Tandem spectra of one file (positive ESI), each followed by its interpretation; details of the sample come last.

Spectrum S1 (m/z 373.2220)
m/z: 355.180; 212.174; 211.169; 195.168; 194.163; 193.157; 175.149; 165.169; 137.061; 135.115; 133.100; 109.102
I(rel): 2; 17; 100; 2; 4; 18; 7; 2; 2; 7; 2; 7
ion: -; -; C13H23O2+; -; -; C13H21O+; -; -; -; -; -; -
Annotation: Likely formula C19H32O7 ([M+H]+, ion C19H33O7+). A better scan would help confirm this. Observed at 3.1 min.

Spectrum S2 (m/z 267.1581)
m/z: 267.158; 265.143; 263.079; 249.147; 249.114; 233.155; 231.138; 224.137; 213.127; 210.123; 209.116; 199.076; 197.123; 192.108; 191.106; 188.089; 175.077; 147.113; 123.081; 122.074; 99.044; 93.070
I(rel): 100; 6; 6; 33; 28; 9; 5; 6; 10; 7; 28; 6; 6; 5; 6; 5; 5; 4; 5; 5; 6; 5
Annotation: Likely formula C15H22O4 ([M+H]+, ion C15H23O4+). Observed at 3.1 min.

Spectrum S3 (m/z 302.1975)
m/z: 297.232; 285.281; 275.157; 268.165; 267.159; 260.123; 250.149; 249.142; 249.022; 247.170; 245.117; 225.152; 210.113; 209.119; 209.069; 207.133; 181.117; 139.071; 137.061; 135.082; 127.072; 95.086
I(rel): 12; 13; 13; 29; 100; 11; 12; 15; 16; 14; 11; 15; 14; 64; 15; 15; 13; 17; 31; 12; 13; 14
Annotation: Ion formula probably C15H28NO5+. A better scan would help confirm this. Much of the strong signal is not assigned to this ion. Observed at 3.2 min.

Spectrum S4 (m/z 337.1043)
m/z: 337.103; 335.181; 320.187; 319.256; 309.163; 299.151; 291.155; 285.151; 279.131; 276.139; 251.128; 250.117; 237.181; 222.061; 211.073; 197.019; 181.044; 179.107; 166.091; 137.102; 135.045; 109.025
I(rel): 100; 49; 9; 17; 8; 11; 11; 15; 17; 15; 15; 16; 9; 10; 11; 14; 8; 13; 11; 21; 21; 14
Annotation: Ion formula probably C18H18NaO5+. This ion alone may not settle the call. Observed at 3.2 min.

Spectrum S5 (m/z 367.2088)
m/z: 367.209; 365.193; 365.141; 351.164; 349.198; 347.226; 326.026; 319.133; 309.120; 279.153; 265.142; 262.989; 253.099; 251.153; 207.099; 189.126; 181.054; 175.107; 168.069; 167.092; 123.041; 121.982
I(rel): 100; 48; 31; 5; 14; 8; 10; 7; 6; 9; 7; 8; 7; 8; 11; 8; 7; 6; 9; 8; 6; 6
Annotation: Ion formula probably C18H32NaO6+. A better scan would help confirm this. Observed at 3.2 min.

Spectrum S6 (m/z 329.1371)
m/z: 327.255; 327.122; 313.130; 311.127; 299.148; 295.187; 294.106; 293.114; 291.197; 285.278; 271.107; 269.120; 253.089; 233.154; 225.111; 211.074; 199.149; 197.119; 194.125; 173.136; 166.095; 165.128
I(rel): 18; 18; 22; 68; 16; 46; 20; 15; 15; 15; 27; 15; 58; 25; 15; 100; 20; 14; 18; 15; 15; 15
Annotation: Likely formula C19H20O5 ([M+H]+, ion C19H21O5+). Much of the strong signal is not assigned to this ion. Observed at 3.2 min.

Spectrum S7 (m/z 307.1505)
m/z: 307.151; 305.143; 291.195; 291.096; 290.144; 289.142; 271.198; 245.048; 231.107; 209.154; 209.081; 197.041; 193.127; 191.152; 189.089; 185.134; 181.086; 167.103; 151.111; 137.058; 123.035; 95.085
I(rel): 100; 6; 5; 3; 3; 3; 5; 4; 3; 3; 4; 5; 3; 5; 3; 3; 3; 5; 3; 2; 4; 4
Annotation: Ion formula probably C15H24NaO5+. A better scan would help confirm this. Observed at 3.2 min.

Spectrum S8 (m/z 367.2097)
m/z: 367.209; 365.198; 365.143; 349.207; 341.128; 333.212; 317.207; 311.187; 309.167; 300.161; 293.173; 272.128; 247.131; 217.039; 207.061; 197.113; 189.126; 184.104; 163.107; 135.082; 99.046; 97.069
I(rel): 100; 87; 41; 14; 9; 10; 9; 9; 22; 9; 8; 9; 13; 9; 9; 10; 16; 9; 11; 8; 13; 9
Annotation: Ion formula probably C18H32NaO6+. A better scan would help confirm this. Observed at 3.2 min.

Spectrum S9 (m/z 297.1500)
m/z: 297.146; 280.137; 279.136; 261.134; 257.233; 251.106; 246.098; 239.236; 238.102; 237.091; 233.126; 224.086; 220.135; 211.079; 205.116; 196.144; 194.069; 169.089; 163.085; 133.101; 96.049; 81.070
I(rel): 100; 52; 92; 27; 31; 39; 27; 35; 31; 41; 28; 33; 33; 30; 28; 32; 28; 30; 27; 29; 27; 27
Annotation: Ion formula probably C19H21O3+. A better scan would help confirm this. Much of the strong signal is not assigned to this ion. Observed at 3.2 min.

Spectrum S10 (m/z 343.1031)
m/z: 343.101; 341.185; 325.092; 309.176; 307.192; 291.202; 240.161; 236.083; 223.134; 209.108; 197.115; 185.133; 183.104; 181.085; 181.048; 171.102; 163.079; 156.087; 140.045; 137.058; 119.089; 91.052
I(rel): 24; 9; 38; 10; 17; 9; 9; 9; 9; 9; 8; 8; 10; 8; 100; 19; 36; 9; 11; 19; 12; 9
ion: precursor; -; C15H17O8+ (H2O lost); -; -; -; -; -; -; -; -; -; -; C10H13O3+; C9H9O4+; C9H15O3+; -; -; -; -; -; -
Annotation: Likely formula C15H18O9 ([M+H]+, ion C15H19O9+). A better scan would help confirm this. Observed at 3.2 min.

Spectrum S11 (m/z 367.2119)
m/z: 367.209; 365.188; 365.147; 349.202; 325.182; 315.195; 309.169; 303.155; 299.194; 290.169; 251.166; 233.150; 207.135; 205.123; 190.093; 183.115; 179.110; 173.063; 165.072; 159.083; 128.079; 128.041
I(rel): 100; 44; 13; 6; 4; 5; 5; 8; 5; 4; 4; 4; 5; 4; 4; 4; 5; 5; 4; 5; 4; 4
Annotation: Ion formula probably C18H32NaO6+. A better scan would help confirm this. Observed at 3.2 min.

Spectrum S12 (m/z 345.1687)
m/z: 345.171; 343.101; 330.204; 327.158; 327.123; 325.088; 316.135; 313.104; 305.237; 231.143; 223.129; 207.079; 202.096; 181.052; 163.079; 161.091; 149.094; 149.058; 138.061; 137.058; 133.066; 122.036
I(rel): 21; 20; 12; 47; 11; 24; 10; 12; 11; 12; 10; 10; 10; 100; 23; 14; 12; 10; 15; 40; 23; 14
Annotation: Likely formula C20H24O5 ([M+H]+, ion C20H25O5+). Much of the strong signal is not assigned to this ion. Observed at 3.2 min.

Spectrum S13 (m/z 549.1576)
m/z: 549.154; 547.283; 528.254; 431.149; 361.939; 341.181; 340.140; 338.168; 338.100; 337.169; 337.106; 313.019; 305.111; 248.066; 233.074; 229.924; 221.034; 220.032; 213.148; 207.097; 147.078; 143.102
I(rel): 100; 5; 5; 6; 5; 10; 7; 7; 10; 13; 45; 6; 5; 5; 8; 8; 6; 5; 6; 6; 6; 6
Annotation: Ion formula probably C24H30NaO13+. A better scan would help confirm this. Observed at 3.3 min.

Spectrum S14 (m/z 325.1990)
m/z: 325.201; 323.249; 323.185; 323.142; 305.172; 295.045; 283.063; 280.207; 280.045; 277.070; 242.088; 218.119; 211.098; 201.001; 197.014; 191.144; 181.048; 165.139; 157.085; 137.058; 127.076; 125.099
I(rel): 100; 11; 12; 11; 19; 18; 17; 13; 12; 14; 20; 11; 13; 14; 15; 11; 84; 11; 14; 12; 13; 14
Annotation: By mass alone: 165.139 C10H17N2+. Candidate ion formulas, none certain: C18H29O5+ (score 0.13, explains 34%). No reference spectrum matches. Observed at 3.3 min.

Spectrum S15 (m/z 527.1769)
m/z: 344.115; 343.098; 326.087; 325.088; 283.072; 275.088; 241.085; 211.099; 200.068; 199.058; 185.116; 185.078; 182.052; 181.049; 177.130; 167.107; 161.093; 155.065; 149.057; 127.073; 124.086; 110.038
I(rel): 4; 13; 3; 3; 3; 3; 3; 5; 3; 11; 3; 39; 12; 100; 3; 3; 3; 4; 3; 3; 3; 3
ion: -; -; -; -; -; -; -; -; -; -; -; -; -; C9H9O4+; -; -; -; -; -; -; -; -
Annotation: Likely formula C24H30O13 ([M+H]+, ion C24H31O13+). A better scan would help confirm this. Observed at 3.3 min.
Structure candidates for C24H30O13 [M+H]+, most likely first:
  COc1cc(C(=O)OCC2OC(Oc3cc(OC)c(OC)c(OC)c3)C(O)C(O)C2O)cc(OC)c1O, p=0.16
  COc1cc(OC)c(OC2OC(COC(=O)c3cc(OC)c(O)c(OC)c3)C(O)C(O)C2O)c(OC)c1 (in silico), p=0.03
  something else, p=0.81

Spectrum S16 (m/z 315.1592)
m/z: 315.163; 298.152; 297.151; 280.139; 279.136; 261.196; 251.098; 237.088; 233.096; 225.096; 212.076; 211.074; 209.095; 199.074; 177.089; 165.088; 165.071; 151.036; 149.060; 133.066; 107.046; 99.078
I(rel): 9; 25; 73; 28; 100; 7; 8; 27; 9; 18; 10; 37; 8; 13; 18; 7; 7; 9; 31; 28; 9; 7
ion: -; -; -; -; C19H19O2+ (2 H2O lost); -; -; -; C17H13O+ (C2H10O3 lost); -; -; C14H11O2+; C15H13O+; C13H11O2+; -; -; C13H9+; -; C9H9O2+; C9H9O+; -; -
Annotation: Likely formula C19H22O4 ([M+H]+, ion C19H23O4+). Observed at 3.3 min.

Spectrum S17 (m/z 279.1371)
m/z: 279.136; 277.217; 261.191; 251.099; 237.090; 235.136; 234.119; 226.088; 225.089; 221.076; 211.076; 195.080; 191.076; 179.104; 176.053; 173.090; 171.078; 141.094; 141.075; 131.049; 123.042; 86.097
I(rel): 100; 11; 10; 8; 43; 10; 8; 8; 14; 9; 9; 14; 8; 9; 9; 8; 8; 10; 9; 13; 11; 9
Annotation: Mass differences fit C3H6 to 237.090, C5H8 to 211.076. By mass alone: 86.097 C5H12N+. Often a marker: 86.097 (leucine or isoleucine immonium); isomers are possible. No formula scored well. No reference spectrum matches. Observed at 3.3 min.

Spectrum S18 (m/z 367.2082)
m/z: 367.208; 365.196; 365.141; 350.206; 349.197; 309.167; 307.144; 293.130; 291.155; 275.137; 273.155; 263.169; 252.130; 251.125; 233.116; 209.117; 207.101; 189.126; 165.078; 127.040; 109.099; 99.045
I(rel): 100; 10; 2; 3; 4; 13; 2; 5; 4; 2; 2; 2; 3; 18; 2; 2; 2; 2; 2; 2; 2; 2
ion: precursor; -; -; -; C18H30NaO5+ (H2O lost); -; -; -; C15H24NaO4+ (C3H8O2 lost); -; -; -; -; C12H20NaO4+; -; C12H17O3+; -; -; -; -; -; C5H7O2+
Annotation: Ion formula probably C18H32NaO6+. Observed at 3.4 min.

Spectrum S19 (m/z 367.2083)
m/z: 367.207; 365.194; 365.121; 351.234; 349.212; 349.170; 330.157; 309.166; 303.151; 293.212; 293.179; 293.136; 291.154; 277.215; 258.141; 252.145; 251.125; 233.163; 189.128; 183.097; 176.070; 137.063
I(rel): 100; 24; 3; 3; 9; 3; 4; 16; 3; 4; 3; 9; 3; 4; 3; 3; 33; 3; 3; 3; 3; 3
ion: precursor; -; -; -; -; -; -; C15H26NaO5+ (C3H6O lost); -; C18H29O3+ (H3NaO3 lost); -; C14H22NaO5+ (C4H10O lost); C15H24NaO4+ (C3H8O2 lost); -; -; -; C12H20NaO4+; -; C13H17O+; C8H16NaO3+; -; -
Annotation: Ion formula probably C18H32NaO6+. Observed at 3.4 min.

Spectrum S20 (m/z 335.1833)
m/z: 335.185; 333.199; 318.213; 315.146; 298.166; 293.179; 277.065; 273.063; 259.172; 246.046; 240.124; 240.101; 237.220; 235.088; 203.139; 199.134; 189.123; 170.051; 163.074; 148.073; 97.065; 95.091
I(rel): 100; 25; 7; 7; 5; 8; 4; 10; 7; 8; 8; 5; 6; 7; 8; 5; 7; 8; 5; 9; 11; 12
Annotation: Ion formula probably C19H27O5+. A better scan would help confirm this. Observed at 3.4 min.

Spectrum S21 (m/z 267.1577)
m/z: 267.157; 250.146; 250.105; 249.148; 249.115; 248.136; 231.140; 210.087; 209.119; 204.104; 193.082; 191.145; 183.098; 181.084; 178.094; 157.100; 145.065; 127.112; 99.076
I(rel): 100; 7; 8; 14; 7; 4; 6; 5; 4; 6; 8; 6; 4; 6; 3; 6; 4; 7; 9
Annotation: Ion formula probably C15H23O4+. Observed at 3.4 min.

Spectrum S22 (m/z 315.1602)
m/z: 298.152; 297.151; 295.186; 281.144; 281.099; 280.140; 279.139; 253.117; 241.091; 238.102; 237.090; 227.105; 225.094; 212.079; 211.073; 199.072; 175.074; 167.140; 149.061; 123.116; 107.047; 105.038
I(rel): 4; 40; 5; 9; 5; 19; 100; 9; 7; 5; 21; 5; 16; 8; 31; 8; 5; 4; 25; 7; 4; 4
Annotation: Ion formula C19H23O4+; adduct and structure open. A better scan would help confirm this. Observed at 3.4 min.

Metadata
Instrument: maXis
Run type: blank
Project: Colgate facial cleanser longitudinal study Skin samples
